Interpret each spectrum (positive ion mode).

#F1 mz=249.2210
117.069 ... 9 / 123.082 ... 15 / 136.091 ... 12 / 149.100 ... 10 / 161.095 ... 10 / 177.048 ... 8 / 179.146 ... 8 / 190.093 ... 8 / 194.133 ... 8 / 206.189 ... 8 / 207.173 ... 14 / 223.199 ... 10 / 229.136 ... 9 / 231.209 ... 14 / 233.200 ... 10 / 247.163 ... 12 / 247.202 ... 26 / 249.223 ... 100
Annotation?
Best ion formula, uncertain: C17H29O+. Eluted at 8.8 min.

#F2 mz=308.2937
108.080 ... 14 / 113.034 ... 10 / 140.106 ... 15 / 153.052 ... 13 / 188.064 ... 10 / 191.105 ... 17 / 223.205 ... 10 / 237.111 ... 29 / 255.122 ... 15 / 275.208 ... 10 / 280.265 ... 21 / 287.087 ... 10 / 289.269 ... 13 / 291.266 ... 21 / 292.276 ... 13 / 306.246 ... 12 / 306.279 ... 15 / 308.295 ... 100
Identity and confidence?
Best ion formula, uncertain: C20H38NO+. A better scan would help confirm this. Eluted at 8.9 min.

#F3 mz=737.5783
150.070 ... 5 / 168.079 ... 9 C5H15NO3P+ / 184.074 ... 100 C5H15NO4P+ / 185.077 ... 5 / 186.074 ... 4 / 378.328 ... 6 / 379.343 ... 5 / 735.595 ... 5 / 737.582 ... 40 precursor
Which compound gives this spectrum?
Best ion formula, uncertain: C39H82N2O8P+. Eluted at 9.1 min.

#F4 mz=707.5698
142.029 ... 6 / 184.073 ... 100 C5H15NO4P+ / 214.147 ... 7 / 237.219 ... 6 / 244.156 ... 7 C12H22NO4+ / 333.169 ... 8 / 337.109 ... 7 / 358.262 ... 5 / 380.278 ... 7 / 391.084 ... 4 / 395.192 ... 5 / 417.308 ... 5 / 421.291 ... 5 / 466.306 ... 4 / 698.368 ... 5 / 707.566 ... 32 precursor
What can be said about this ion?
A weak lead: PC O-30:1, C38H76NO7P, [M+NH4]+. Eluted at 9.0 min.

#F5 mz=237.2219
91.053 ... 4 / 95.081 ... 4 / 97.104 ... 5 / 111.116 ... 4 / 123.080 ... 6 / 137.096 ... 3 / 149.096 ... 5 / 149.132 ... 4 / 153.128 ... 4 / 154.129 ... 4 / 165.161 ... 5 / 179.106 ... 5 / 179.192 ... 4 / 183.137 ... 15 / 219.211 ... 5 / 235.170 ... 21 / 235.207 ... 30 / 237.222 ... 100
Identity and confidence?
Best ion formula, uncertain: C16H29O+. Eluted at 8.7 min.

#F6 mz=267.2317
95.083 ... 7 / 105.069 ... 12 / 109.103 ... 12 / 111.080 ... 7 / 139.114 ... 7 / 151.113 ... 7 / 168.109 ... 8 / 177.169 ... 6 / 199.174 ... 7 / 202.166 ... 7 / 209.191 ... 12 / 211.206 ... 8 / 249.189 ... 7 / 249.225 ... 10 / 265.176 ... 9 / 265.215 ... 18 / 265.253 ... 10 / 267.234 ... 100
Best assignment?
Composition C17H31O2+; not identified further. Eluted at 9.0 min.

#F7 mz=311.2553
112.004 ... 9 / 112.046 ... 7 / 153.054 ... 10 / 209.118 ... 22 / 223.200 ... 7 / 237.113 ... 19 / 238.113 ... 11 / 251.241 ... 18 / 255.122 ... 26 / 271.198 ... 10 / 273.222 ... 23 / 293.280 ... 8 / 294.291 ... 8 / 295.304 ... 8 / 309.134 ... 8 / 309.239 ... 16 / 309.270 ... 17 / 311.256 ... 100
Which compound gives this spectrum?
Best ion formula, uncertain: C19H35O3+. A better scan would help confirm this. Eluted at 9.1 min.

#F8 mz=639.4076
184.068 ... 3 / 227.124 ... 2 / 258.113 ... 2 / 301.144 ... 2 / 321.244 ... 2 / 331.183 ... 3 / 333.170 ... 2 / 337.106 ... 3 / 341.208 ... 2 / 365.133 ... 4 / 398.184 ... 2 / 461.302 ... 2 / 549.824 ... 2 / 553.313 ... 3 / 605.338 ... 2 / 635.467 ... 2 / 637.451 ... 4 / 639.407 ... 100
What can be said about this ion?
Best ion formula, uncertain: C33H60NaO10+. Another ion of the same compound would help confirm this. Eluted at 8.0 min.

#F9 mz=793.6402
124.999 ... 6 C4HN2O3+ / 125.129 ... 8 / 140.068 ... 6 / 168.077 ... 19 / 184.074 ... 100 C5H15NO4P+ / 185.082 ... 14 C9H13O4+ / 186.080 ... 5 / 337.108 ... 4 / 790.559 ... 11 / 793.635 ... 24
Which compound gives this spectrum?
Ion C43H90N2O8P+, likely [M+NH4]+ of C43H86NO8P; structure open. Likely class: Glycerophospholipids. Eluted at 8.9 min.

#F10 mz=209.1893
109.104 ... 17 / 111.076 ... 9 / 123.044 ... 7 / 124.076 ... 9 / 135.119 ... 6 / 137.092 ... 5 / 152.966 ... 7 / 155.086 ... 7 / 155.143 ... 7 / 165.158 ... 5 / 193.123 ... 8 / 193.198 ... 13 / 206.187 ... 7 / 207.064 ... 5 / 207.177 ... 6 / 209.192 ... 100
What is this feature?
Composition C14H25O+; not identified further. A better scan would help confirm this. Eluted at 8.9 min.

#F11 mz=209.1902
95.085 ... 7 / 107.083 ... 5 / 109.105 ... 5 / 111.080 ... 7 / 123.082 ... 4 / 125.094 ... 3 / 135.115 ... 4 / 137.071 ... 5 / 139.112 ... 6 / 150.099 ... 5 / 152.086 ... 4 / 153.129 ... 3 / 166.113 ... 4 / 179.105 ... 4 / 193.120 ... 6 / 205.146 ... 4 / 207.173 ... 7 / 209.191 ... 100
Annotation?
Composition C14H25O+; not identified further. Eluted at 8.4 min.

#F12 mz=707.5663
125.002 ... 5 / 184.073 ... 100 C5H15NO4P+ / 185.077 ... 7 / 283.084 ... 10 / 311.257 ... 6 C19H35O3+ / 312.258 ... 7 / 333.170 ... 8 / 337.102 ... 5 / 355.277 ... 9 / 387.244 ... 10 / 388.232 ... 6 / 395.220 ... 6 C18H36O7P+ / 399.216 ... 6 / 420.215 ... 5 / 563.512 ... 7 / 689.562 ... 5 C38H78N2O6P+ loss of H2O / 707.565 ... 26 precursor
What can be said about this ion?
A weak lead: PC O-30:1, C38H76NO7P, [M+NH4]+. Eluted at 8.5 min.

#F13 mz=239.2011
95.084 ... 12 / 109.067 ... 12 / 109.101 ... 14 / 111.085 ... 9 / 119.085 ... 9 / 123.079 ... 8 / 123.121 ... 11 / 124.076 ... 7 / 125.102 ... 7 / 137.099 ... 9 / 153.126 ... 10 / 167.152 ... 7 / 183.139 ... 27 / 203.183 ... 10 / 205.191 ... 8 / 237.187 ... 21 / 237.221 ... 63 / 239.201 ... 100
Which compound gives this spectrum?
Best ion formula, uncertain: C15H27O2+. Eluted at 8.6 min.

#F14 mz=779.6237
124.998 ... 11 C4HN2O3+ / 168.079 ... 8 C5H15NO3P+ / 184.074 ... 100 C5H15NO4P+ / 184.139 ... 8 / 185.074 ... 15 / 391.140 ... 5 / 427.248 ... 19 / 427.301 ... 5 / 467.327 ... 5 C22H48N2O6P+ / 500.276 ... 8 / 592.567 ... 5 C38H74NO3+ / 777.499 ... 5 / 777.572 ... 7 / 779.626 ... 46 precursor
What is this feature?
A weak lead: PC 34:0, C42H84NO8P, [M+NH4]+. A better scan would help confirm this. Eluted at 9.0 min.

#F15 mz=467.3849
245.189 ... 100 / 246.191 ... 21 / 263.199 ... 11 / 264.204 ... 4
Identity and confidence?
Best ion formula, uncertain: C30H52NaO2+. Eluted at 8.4 min.

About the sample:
Organism: Tunicata
Instrument: Bruker Maxis qTOF
Preparation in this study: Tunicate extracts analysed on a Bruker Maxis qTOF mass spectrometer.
Sample metadata: setting: South Africa marine collection; method: Bruker Maxis qTOF; material: tunicate extract
Data set: South African Tunicate Collection
Keywords: Tunicates
Repository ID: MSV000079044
